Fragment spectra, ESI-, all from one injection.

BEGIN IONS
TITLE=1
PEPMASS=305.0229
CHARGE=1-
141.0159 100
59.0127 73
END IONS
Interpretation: Reads as salt cluster ion (C8H12O8Na3-). Observed at 12.1 min. CE 30.

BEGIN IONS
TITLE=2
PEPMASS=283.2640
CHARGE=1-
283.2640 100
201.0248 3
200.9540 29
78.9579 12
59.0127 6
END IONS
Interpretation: Ion C18H35O2-, likely [M-H]- of C18H36O2; structure open. Observed at 12.2 min. CE 30.

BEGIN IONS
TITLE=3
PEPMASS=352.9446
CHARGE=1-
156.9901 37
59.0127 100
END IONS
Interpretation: Reads as salt cluster ion (C6H12O10PK2-). Observed at 12.0 min. CE 30.

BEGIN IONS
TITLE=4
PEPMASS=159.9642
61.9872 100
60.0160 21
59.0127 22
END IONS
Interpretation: Reads as salt cluster ion (C2H3NO5K-). Observed at 12.0 min. CE 30.

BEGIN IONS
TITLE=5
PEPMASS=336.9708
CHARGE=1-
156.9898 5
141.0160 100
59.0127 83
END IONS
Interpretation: Reads as salt cluster ion (C8H12O8NaK2-). Observed at 12.0 min. CE 30.

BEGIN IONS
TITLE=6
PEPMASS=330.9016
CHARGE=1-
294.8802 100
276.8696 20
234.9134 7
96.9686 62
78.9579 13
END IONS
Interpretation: Reads as inorganic or metal-containing ion. Observed at 11.7 min. CE 30.

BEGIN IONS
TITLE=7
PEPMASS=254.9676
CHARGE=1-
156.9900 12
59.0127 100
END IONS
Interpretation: Reads as salt cluster ion (C6H9O6K2-). Observed at 12.0 min. CE 30.

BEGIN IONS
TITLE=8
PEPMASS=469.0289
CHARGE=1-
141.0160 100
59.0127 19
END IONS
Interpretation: Reads as salt cluster ion (C12H18O12Na5-). Observed at 12.2 min. CE 30.

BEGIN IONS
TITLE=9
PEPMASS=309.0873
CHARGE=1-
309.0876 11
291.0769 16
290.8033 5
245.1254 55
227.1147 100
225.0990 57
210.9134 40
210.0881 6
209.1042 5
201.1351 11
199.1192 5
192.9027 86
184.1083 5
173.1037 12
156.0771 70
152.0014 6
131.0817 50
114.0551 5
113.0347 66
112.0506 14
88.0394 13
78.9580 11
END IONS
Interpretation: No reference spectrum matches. No confident formula. Observed at 11.9 min. CE 30.

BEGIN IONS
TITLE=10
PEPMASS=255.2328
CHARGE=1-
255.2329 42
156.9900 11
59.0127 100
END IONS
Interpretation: Ion C16H31O2-, likely [M-H]- of C16H32O2; structure open. The spectrum may be mixed. Observed at 12.0 min. CE 30.
Annotated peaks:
m/z 59.0127 C2H3O2-
m/z 255.2329 C16H31O2- (precursor)
Ranked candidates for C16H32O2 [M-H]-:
0.26 Tetradecyl acetate, CCCCCCCCCCCCCCOC(C)=O
0.74 none of these

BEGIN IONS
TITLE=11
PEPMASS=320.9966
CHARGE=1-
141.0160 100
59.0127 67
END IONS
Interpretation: Reads as salt cluster ion (C8H12O8Na2K-). Observed at 12.0 min. CE 30.

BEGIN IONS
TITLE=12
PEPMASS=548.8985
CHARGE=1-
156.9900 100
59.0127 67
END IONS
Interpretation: Reads as salt cluster ion (C6H8O14F6P2Na3-). Observed at 12.0 min. CE 30.

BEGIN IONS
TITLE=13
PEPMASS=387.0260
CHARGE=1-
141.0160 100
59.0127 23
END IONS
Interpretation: Reads as salt cluster ion (C10H15O10Na4-). Observed at 12.2 min. CE 30.

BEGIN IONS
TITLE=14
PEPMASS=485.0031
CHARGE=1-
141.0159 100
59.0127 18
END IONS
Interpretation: Reads as salt cluster ion (C12H18O12Na4K-). Observed at 12.2 min. CE 30.

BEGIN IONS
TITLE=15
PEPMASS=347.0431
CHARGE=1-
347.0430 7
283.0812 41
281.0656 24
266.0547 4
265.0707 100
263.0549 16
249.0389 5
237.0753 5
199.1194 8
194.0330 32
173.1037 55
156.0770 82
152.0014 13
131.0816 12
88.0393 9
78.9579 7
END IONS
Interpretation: Reads as inorganic or metal-containing ion. This scan alone may not settle the call. Observed at 11.9 min. CE 30.

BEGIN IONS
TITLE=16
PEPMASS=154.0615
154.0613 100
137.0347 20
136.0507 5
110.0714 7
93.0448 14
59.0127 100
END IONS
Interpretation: Tentatively histidine, NC(Cc1c[nH]cn1)C(=O)O (C6H9N3O2, [M-H]-). Likely class: Carboxylic acids and derivatives. Observed at 11.9 min. CE 30.
Annotated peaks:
m/z 59.0127 C2H3O2-
m/z 93.0448 C5H5N2-
m/z 110.0714 C5H8N3-
m/z 136.0507 C6H6N3O-
m/z 137.0347 C6H5N2O2-
m/z 154.0613 C6H8N3O2- (precursor)
Ranked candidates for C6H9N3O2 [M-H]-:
0.69 histidine, NC(Cc1c[nH]cn1)C(=O)O
0.31 none of these

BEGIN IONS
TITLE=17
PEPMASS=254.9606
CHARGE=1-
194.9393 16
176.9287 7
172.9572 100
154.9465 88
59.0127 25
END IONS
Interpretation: Reads as inorganic or metal-containing ion. The spectrum may be mixed. Observed at 12.2 min. CE 30.

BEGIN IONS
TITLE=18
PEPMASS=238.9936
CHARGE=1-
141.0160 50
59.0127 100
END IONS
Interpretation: Reads as salt cluster ion (C4H9O8PNa-). Observed at 12.1 min. CE 30.

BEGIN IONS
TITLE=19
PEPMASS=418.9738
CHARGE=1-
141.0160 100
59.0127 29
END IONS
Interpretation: Reads as salt cluster ion (C10H15O10Na2K2-). Observed at 12.1 min. CE 30.

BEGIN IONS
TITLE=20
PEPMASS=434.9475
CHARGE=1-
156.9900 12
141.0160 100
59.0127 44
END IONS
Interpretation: Reads as salt cluster ion (C8H15O12PNaK2-). Observed at 12.0 min. CE 30.

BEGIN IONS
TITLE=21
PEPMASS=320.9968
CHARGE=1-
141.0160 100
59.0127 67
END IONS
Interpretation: Reads as salt cluster ion (C8H12O8Na2K-). Observed at 12.2 min. CE 30.

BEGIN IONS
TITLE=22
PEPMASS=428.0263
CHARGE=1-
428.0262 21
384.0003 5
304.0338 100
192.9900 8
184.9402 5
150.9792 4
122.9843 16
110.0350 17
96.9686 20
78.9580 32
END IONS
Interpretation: The ion is C11H16N3O11P2-. Observed at 11.8 min. CE 30.

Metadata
Organism or sample type: Mus musculus
Mass spectrometer: Thermo Q Exactive HF-X Orbitrap
Preparation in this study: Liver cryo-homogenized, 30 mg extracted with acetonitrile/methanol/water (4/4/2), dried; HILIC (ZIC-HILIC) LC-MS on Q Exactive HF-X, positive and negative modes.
Run details: material: Liver; genotype: hepatic Pptc7 knockout; extract: acetonitrile/methanol/water 4/4/2; treatment: fasting 18 h; method: HILIC negative mode
Project: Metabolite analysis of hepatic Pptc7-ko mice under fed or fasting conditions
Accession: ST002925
